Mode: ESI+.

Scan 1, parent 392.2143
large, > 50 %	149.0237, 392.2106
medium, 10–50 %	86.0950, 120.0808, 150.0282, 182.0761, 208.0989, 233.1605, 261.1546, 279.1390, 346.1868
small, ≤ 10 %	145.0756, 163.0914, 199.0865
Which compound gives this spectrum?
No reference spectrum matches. Formula: undetermined. Fragments with one fitting formula: 145.0756 C9H9N2+, 120.0808 C8H10N+. Possible markers: 120.0808 (phenylalanine immonium). tR 13.9 min.

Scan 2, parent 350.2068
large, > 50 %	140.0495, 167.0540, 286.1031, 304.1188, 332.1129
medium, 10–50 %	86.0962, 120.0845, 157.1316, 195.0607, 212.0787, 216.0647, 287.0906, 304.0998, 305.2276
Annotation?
Best ion formula, uncertain: C18H28N3O4+. This scan alone may not settle the call. Some main peaks are unassigned, so the spectrum may be mixed. tR 14.2 min.

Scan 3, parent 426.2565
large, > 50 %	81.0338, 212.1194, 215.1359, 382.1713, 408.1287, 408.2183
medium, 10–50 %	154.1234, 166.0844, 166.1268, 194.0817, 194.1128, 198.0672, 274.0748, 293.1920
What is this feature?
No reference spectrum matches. Formula: undetermined. Fragments with one fitting formula: 154.1234 C9H16NO+. tR 14.1 min.

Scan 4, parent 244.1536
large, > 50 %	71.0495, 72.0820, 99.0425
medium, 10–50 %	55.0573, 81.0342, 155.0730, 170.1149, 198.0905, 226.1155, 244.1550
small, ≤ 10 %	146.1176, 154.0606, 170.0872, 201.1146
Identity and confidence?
Best ion formula, uncertain: C12H22NO4+. This scan alone may not settle the call. tR 14.1 min.

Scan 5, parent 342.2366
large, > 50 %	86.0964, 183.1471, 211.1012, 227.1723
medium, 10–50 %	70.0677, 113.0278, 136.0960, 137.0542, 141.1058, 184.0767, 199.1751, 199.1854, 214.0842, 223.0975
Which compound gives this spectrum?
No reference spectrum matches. Formula: undetermined. Fragments with one fitting formula: 136.0960 C5H14NO3+, 86.0964 C5H12N+. Possible markers: 86.0964 (leucine or isoleucine immonium). tR 13.8 min.

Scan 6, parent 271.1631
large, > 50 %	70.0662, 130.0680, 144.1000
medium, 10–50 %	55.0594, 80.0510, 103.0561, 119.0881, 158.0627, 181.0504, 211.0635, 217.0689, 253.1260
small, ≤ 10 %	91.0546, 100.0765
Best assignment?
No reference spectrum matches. Formula: undetermined. Fragments with one fitting formula: 100.0765 C5H10NO+, 70.0662 C4H8N+. Possible markers: 70.0662 (proline immonium). tR 13.9 min.

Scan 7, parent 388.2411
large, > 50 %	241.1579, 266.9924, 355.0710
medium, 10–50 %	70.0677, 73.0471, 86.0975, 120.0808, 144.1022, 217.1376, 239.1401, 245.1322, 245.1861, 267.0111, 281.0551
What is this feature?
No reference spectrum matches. Formula: undetermined. Fragments with one fitting formula: 120.0808 C8H10N+, 86.0975 C5H12N+. Possible markers: 120.0808 (phenylalanine immonium), 86.0975 (leucine or isoleucine immonium). tR 14.1 min.

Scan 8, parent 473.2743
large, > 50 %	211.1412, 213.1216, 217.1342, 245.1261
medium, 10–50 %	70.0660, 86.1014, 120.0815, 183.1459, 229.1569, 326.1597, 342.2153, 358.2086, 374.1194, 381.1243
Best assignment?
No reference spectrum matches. Formula: undetermined. Fragments with one fitting formula: 120.0815 C8H10N+, 70.0660 C4H8N+. Possible markers: 120.0815 (phenylalanine immonium), 70.0660 (proline immonium). tR 14.2 min.

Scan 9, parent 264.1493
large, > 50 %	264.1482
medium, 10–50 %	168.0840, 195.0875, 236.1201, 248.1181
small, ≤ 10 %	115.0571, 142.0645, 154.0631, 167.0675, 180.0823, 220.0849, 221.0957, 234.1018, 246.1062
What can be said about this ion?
Best ion formula, uncertain: C17H18N3+. This scan alone may not settle the call. tR 14.3 min.

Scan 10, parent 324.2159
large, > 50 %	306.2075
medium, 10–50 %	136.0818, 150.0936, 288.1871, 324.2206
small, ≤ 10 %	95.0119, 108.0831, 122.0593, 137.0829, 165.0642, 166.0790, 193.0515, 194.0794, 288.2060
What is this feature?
C18H30NO4+; most likely C18H29NO4 as [M+H]+. No structure assigned. tR 13.8 min.
Peak formulas, by exact mass: 324.2206 = C18H30NO4+ (precursor) | 306.2075 = C18H28NO3+ (loss of H2O) | 122.0593 = C7H8NO+ | 95.0119 = C5H3O2+

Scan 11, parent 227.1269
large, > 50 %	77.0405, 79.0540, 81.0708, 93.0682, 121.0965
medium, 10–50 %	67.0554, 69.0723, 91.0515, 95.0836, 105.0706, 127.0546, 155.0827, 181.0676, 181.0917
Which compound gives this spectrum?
Best ion formula, uncertain: C12H19O4+. Some main peaks are unassigned, so the spectrum may be mixed. tR 13.8 min.

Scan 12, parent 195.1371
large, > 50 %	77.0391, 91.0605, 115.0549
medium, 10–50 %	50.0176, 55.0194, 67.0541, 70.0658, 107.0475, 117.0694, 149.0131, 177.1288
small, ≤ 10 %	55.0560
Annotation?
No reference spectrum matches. Formula: undetermined. Fragments with one fitting formula: 77.0391 C6H5+, 67.0541 C5H7+. tR 14.1 min.

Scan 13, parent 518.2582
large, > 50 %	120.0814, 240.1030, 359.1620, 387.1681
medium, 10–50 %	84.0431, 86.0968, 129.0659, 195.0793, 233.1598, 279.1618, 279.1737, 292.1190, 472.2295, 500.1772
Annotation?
Best ion formula, uncertain: C25H36N5O7+. tR 13.9 min.
Peak formulas, by exact mass: 472.2295 = C24H32N4O6+• | 292.1190 = C15H18NO5+ | 279.1737 = C20H23O+ | 279.1618 = C17H19N4+ | 240.1030 = C15H14NO2+ | 233.1598 = C9H21N4O3+ | 129.0659 = C5H9N2O2+ | 120.0814 = C8H10N+ | 86.0968 = C5H12N+

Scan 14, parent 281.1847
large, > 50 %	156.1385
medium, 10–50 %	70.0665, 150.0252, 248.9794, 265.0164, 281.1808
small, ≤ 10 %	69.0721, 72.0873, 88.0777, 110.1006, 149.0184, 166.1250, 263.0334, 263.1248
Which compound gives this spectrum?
Best ion formula, uncertain: C15H25N2O3+. This spectrum alone may not be enough to confirm it. tR 13.8 min.
Peak formulas, by exact mass: 156.1385 = C9H18NO+ (loss of C6H7NO2)
Candidates for C15H24N2O3 [M+H]+, with the chance of each: COc1cc(CCC(=O)NCCCCCN)ccc1O (in silico) 10% | other 90%

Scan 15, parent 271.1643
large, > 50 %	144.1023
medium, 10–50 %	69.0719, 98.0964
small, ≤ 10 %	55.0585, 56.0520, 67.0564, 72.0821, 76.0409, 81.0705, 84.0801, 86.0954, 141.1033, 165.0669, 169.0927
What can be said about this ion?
C13H23N2O4+; most likely C13H22N2O4 as [M+H]+. No structure assigned. tR 14.1 min.
Peak formulas, by exact mass: 144.1023 = C7H14NO2+ (loss of C6H9NO2) | 141.1033 = C7H13N2O+ (loss of C6H10O3) | 98.0964 = C6H12N+ (loss of C7H11NO4) | 86.0954 = C5H12N+ (loss of C8H11NO4) | 84.0801 = C5H10N+ (loss of C8H13NO4) | 81.0705 = C6H9+ (loss of C7H14N2O4)
Candidates for C13H22N2O4 [M+H]+, with the chance of each: CC1OCCC1NC(=O)N(CC(=O)O)C1CCCC1 5% | CC(C)C1NC(=O)COC(=O)C(C(C)C)N(C)C1=O (in silico) 5% | other 90%

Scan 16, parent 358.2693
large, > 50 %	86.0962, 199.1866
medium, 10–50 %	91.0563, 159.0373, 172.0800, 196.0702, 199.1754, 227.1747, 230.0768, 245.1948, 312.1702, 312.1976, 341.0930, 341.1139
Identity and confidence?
Ion formula C18H36N3O4+; adduct and structure open. This scan alone may not settle the call. tR 13.8 min.

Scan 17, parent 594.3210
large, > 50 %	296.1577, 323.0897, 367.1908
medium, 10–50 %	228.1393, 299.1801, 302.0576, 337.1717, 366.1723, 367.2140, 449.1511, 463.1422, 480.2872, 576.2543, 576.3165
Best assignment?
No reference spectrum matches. Formula: undetermined. tR 13.7 min.

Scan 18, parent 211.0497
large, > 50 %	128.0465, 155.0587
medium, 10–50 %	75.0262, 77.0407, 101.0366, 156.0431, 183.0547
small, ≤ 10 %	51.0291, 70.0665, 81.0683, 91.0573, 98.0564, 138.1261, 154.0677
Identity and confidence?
Ion formula C12H7N2O2+; adduct and structure open. Another ion of the same compound would help confirm this. Some main peaks are unassigned, so the spectrum may be mixed. tR 13.9 min.

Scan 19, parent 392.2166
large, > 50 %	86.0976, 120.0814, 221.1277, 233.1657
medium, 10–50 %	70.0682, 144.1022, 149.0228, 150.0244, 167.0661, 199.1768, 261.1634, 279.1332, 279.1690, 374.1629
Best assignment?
Best ion formula, uncertain: C20H30N3O5+. tR 14.2 min.
Peak formulas, by exact mass: 279.1690 = C15H23N2O3+ (loss of C5H7NO2) | 279.1332 = C14H19N2O4+ (loss of C6H11NO) | 233.1657 = C14H21N2O+ (loss of C6H9NO4) | 221.1277 = C12H17N2O2+ (loss of C8H13NO3) | 167.0661 = C4H11N2O5+ | 149.0228 = C8H5O3+ | 144.1022 = C7H14NO2+ | 120.0814 = C8H10N+ | 86.0976 = C5H12N+

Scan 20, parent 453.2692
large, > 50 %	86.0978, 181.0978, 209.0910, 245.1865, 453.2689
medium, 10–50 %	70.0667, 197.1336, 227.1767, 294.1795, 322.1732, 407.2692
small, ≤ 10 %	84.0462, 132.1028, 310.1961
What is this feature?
C22H37N4O6+; most likely C22H36N4O6 as [M+H]+. No structure assigned. tR 13.8 min.
Peak formulas, by exact mass: 453.2689 = C22H37N4O6+ (precursor) | 310.1961 = C12H28N3O6+ (loss of C10H9N) | 245.1865 = C12H25N2O3+ | 227.1767 = C12H23N2O2+ | 209.0910 = C10H13N2O3+ | 197.1336 = C15H17+ | 181.0978 = C9H13N2O2+ | 132.1028 = C6H14NO2+

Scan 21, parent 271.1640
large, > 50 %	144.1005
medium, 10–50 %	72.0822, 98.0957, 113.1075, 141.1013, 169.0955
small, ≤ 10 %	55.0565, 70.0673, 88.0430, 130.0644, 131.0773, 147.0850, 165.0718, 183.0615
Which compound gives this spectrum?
Best ion formula, uncertain: C13H23N2O4+. This scan alone may not settle the call. tR 14.0 min.

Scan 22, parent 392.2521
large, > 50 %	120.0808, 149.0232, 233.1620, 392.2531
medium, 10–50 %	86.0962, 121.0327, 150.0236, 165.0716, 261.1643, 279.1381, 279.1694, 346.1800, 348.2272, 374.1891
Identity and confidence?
Best ion formula, uncertain: C21H34N3O4+. tR 14.0 min.
Peak formulas, by exact mass: 392.2531 = C21H34N3O4+ (precursor) | 348.2272 = C19H30N3O3+ (loss of C2H4O) | 279.1694 = C15H23N2O3+ (loss of C6H11NO) | 261.1643 = C20H21+ (loss of CH13N3O4) | 149.0232 = C8H5O3+ | 120.0808 = C8H10N+ | 86.0962 = C5H12N+
Candidates for C21H33N3O4 [M+H]+, with the chance of each: Ile-Phe-Leu, CCC(C)C(N)C(=O)NC(Cc1ccccc1)C(=O)NC(CC(C)C)C(=O)O 13% | Ile-Phe-Ile, CCC(C)C(N)C(=O)NC(Cc1ccccc1)C(=O)NC(C(=O)O)C(C)CC 8% | Leu-Phe-Leu, CC(C)CC(N)C(=O)NC(Cc1ccccc1)C(=O)NC(CC(C)C)C(=O)O 8% | Phe-Leu-Leu, CC(C)CC(NC(=O)C(CC(C)C)NC(=O)C(N)Cc1ccccc1)C(=O)O 8% | Leu-Phe-Ile, CCC(C)C(NC(=O)C(Cc1ccccc1)NC(=O)C(N)CC(C)C)C(=O)O 7% | other 56%

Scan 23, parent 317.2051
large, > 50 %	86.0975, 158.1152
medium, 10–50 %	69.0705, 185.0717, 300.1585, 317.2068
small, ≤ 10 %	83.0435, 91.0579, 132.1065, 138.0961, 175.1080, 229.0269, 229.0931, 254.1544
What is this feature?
Best ion formula, uncertain: C15H29N2O5+. This scan alone may not settle the call. tR 14.1 min.

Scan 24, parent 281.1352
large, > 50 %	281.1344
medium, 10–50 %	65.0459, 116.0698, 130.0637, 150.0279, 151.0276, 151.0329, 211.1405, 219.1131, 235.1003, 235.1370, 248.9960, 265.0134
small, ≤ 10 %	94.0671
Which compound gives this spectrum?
Best ion formula, uncertain: C13H22NaO5+. Another ion of the same compound would help confirm this. Some main peaks are unassigned, so the spectrum may be mixed. tR 14.3 min.

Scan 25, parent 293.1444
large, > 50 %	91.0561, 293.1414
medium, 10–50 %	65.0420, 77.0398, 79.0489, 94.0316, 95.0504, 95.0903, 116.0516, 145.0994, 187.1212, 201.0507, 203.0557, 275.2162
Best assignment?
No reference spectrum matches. Formula: undetermined. Fragments with one fitting formula: 77.0398 C6H5+. tR 14.3 min.

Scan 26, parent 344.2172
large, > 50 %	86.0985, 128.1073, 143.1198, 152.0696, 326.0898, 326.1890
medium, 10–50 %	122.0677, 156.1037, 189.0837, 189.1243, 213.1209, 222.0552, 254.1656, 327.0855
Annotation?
Best ion formula, uncertain: C16H30N3O5+. tR 14.0 min.

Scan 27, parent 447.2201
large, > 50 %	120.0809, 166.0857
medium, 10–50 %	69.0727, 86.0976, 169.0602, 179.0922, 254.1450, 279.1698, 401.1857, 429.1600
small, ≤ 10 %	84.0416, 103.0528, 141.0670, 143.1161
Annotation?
Best ion formula, uncertain: C22H31N4O6+. tR 14.2 min.
Peak formulas, by exact mass: 279.1698 = C15H23N2O3+ (loss of C7H8N2O3) | 169.0602 = C7H9N2O3+ | 166.0857 = C9H12NO2+ | 141.0670 = C6H9N2O2+ | 120.0809 = C8H10N+ | 86.0976 = C5H12N+

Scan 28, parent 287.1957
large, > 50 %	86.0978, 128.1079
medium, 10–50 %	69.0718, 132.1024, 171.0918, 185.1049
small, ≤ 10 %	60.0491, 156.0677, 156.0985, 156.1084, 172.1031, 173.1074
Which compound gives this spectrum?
Best ion formula, uncertain: C14H27N2O4+. Another ion of the same compound would help confirm this. tR 14.0 min.

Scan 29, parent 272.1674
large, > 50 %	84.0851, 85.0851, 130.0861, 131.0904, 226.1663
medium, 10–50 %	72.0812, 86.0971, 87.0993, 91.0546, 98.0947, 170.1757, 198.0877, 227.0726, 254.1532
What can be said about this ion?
Best ion formula, uncertain: C14H26NO2S+. Some main peaks are unassigned, so the spectrum may be mixed. tR 14.3 min.

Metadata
Source given for the study: vinegar
Acquired on: Agilent 5977B,  TripleTOF5600
Material: commercial vinegar
Study: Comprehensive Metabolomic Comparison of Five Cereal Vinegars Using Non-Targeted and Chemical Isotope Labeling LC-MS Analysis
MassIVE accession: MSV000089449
